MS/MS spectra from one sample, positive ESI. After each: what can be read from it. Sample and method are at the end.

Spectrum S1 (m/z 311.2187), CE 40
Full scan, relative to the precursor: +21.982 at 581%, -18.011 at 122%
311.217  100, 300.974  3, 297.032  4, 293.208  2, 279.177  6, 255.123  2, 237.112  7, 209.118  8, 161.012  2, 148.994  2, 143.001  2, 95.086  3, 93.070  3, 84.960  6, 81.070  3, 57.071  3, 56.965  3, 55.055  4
Losses from the precursor: H2O to 293.208. Small ions: 95.086 C7H11+, 93.070 C7H9+, 81.070 C6H9+, 57.071 C4H9+, 55.055 C4H7+. It comes off at 6.8 min.

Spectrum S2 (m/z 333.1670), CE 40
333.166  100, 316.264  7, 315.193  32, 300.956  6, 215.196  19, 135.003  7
Ion formula C17H26NaO5+; adduct and structure open. Another ion of the same compound would help confirm this. The spectrum may be mixed. It comes off at 6.8 min.

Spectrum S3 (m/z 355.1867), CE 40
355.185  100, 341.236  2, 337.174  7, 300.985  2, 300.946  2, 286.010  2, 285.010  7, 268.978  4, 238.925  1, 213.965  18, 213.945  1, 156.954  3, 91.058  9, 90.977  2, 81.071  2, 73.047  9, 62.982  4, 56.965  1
Likely calcium adduct ion: CaC17H33NO2S+. Confidence 0.83. The spectrum may be mixed. It comes off at 6.8 min.

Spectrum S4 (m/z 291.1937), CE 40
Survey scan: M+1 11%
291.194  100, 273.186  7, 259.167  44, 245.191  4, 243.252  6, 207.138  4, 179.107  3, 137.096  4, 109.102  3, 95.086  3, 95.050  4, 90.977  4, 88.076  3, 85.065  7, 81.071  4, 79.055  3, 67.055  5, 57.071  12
Losses from the precursor: CH4O to 259.167. Small ions: 109.102 C8H13+, 95.086 C7H11+, 95.050 C6H7O+, 88.076 C4H10NO+, 85.065 C5H9O+, 81.071 C6H9+, 79.055 C6H7+, 67.055 C5H7+, 57.071 C4H9+. Formula candidates: C16H28NaO3+, score 0.13. It comes off at 6.8 min.

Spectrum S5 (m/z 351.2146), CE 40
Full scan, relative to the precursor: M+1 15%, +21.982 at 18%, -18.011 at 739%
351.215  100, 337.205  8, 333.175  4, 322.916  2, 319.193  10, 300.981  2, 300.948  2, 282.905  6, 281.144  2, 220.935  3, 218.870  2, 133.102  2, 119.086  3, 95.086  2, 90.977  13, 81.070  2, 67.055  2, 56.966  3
Tentative composition C18H32NaO5+. It comes off at 6.8 min.

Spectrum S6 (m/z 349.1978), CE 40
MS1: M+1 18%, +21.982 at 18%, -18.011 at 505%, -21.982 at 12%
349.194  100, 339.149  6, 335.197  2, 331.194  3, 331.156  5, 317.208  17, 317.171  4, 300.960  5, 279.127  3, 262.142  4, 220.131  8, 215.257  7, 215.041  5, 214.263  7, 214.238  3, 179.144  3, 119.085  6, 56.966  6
Small ions: 119.085 C9H11+. It comes off at 6.8 min.

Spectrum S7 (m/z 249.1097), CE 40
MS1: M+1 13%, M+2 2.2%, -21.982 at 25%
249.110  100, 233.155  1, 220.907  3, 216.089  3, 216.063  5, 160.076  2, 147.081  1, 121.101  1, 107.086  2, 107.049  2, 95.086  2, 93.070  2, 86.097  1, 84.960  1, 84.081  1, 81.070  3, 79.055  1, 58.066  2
Small ions: 121.101 C9H13+, 107.086 C8H11+, 95.086 C7H11+, 93.070 C7H9+, 86.097 C5H12N+, 84.081 C5H10N+, 81.070 C6H9+, 79.055 C6H7+, 58.066 C3H8N+. Often a marker: 86.097 (leucine or isoleucine immonium), 84.081 (lysine or pipecolate immonium); isomers are possible. It comes off at 6.8 min.

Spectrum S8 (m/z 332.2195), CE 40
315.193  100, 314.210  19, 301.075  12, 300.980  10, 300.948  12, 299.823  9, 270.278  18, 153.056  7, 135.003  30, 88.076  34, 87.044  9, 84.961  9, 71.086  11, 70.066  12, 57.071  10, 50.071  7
Losses from the precursor: NH3 to 315.193. Small ions: 88.076 C4H10NO+, 87.044 C4H7O2+, 71.086 C5H11+, 70.066 C4H8N+, 57.071 C4H9+. The spectrum may be mixed. It comes off at 6.8 min.

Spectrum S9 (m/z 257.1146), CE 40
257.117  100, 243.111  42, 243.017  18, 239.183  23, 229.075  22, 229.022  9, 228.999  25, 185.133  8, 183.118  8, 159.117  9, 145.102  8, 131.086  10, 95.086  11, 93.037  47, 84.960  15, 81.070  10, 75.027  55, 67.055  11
Tentative composition C14H18NaO3+. Another ion of the same compound would help confirm this. The spectrum may be mixed. It comes off at 6.8 min.

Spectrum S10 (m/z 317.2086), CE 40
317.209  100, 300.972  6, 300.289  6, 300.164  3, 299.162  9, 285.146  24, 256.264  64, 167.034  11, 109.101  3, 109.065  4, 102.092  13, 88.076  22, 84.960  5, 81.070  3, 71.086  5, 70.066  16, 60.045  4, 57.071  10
Small ions: 109.065 C7H9O+, 102.092 C5H12NO+, 88.076 C4H10NO+, 71.086 C5H11+, 70.066 C4H8N+, 60.045 C2H6NO+, 57.071 C4H9+. Often a marker: 70.066 (proline immonium); isomers are possible. The spectrum may be mixed. It comes off at 6.8 min.

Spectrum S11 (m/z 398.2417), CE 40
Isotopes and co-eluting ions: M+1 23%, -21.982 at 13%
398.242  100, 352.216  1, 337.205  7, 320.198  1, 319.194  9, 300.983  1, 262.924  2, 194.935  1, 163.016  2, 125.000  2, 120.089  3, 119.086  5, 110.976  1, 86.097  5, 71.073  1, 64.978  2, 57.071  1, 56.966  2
Ion formula C21H33N3NaO3+; adduct and structure open. Another ion of the same compound would help confirm this. It comes off at 6.8 min.

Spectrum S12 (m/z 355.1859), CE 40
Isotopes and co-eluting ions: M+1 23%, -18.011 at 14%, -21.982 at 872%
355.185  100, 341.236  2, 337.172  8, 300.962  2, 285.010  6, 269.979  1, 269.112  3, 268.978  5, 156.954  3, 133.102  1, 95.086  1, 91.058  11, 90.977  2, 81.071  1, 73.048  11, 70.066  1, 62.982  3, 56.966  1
Likely calcium adduct ion: CaC17H33NO2S+. Confidence 0.83. It comes off at 6.8 min.

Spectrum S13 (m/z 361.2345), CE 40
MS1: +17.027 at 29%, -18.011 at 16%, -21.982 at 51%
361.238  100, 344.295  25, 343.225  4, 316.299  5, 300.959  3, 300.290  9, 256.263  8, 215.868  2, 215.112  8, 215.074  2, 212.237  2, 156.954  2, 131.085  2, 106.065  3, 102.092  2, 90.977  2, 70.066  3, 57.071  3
Losses from the precursor: H2O to 343.225. Small ions: 106.065 C7H8N+, 102.092 C5H12NO+, 70.066 C4H8N+, 57.071 C4H9+. It comes off at 6.8 min.

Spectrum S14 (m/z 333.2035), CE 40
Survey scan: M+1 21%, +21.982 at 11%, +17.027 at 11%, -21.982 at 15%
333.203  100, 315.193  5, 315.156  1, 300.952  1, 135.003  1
C18H30NaO4+; most likely C18H30O4 as [M+Na]+. No structure assigned. A better scan would help confirm this. Confidence 0.72. It comes off at 6.8 min.
Peak assignments: 315.193 C18H28NaO3+; 333.203 C18H30NaO4+ precursor

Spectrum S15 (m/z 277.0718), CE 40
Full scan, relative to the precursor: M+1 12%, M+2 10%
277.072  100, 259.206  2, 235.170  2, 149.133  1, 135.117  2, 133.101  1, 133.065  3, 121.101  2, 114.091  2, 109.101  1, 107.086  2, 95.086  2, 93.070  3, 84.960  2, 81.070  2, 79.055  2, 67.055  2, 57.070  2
Small ions: 133.101 C10H13+, 121.101 C9H13+, 107.086 C8H11+, 93.070 C7H9+, 81.070 C6H9+, 79.055 C6H7+, 67.055 C5H7+, 57.070 C4H9+. It comes off at 6.8 min.

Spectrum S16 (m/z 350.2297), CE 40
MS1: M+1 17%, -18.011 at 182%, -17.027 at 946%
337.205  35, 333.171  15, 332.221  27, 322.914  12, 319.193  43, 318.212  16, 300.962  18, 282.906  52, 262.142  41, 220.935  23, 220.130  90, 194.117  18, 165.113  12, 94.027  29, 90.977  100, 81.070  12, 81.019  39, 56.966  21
Losses from the precursor: H2O to 332.221. Small ions: 81.070 C6H9+. It comes off at 6.8 min.

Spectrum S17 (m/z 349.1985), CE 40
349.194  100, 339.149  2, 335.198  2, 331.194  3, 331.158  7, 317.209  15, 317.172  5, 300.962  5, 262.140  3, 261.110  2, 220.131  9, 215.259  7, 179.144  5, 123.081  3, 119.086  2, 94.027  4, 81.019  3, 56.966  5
Small ions: 123.081 C8H11O+, 119.086 C9H11+. The spectrum may be mixed. It comes off at 6.8 min.

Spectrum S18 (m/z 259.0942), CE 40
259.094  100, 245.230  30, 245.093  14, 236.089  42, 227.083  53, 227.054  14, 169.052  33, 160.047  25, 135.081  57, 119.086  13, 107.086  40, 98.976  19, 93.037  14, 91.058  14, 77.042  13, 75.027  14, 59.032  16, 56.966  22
Ion formula C13H16NaO4+; adduct and structure open. Another ion of the same compound would help confirm this. The spectrum may be mixed. It comes off at 6.8 min.

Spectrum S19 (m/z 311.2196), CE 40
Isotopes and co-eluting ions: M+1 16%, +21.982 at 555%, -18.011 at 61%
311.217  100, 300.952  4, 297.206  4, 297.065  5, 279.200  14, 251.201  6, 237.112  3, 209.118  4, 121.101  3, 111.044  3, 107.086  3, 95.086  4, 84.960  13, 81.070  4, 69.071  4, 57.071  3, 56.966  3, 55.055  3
Small ions: 111.044 C6H7O2+, 107.086 C8H11+, 95.086 C7H11+, 81.070 C6H9+, 69.071 C5H9+, 57.071 C4H9+, 55.055 C4H7+. It comes off at 6.8 min.

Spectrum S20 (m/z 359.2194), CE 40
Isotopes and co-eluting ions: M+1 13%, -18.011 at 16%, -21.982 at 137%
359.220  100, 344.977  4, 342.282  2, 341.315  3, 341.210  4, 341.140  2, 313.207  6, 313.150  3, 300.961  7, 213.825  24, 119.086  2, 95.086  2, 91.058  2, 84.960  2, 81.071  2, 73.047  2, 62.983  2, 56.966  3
Tentative composition C20H32NaO4+. It comes off at 6.8 min.

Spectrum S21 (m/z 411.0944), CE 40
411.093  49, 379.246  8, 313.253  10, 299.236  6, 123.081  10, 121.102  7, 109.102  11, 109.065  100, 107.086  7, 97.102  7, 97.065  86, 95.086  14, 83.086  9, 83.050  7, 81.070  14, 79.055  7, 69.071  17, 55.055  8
Small ions: 123.081 C8H11O+, 121.102 C9H13+, 109.102 C8H13+, 109.065 C7H9O+, 107.086 C8H11+, 97.102 C7H13+, 97.065 C6H9O+, 95.086 C7H11+, 83.086 C6H11+, 83.050 C5H7O+, 81.070 C6H9+, 79.055 C6H7+, 69.071 C5H9+, 55.055 C4H7+. The spectrum may be mixed. It comes off at 6.8 min.

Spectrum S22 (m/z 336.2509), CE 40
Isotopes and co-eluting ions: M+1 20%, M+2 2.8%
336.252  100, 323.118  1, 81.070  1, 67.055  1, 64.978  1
Tentative composition C18H35NNaO3+. A better scan would help confirm this. It comes off at 6.8 min.

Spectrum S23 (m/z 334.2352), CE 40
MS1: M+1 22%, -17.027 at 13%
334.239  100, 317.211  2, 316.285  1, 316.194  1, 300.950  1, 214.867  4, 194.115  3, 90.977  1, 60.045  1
Losses from the precursor: NH3 to 317.211. Small ions: 60.045 C2H6NO+. It comes off at 6.8 min.

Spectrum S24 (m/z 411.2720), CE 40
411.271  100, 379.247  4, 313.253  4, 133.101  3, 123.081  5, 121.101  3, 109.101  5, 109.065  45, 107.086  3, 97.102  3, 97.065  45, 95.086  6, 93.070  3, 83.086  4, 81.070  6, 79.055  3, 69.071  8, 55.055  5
Small ions: 133.101 C10H13+, 123.081 C8H11O+, 121.101 C9H13+, 109.101 C8H13+, 109.065 C7H9O+, 107.086 C8H11+, 97.102 C7H13+, 97.065 C6H9O+, 95.086 C7H11+, 93.070 C7H9+, 83.086 C6H11+, 81.070 C6H9+, 79.055 C6H7+, 69.071 C5H9+, 55.055 C4H7+. Formula candidates: C27H39OS+, score 0.16. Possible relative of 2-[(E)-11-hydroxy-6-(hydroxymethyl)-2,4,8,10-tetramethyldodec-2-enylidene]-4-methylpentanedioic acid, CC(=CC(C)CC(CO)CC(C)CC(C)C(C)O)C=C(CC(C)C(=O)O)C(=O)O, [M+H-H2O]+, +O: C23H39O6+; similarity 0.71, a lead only. The spectrum may be mixed. It comes off at 6.8 min.

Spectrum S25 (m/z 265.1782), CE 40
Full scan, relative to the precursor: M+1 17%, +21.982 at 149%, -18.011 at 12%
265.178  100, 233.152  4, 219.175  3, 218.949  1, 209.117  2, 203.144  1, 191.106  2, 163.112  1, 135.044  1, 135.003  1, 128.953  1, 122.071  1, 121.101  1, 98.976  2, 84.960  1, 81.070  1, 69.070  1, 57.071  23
Tentative composition C14H26NaO3+. Confidence 0.63. It comes off at 6.8 min.
Peak assignments: 57.071 C4H9+; 69.070 C5H9+; 121.101 C9H13+; 163.112 C11H15O+; 233.152 C13H22NaO2+; 265.178 C14H26NaO3+ precursor

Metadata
Source: Triticum aestivum
MS platform: Thermo Q Exactive HF-X Orbitrap
Run details: strain: Zhengmai 7698; method: positive polarity, C18; material: grain; extract: 80% methanol; sample source: wheat grains; chromatography: Reversed phase; Thermo Hypersil GOLD C18 (100 x 2.1mm, 1.9um)
Title: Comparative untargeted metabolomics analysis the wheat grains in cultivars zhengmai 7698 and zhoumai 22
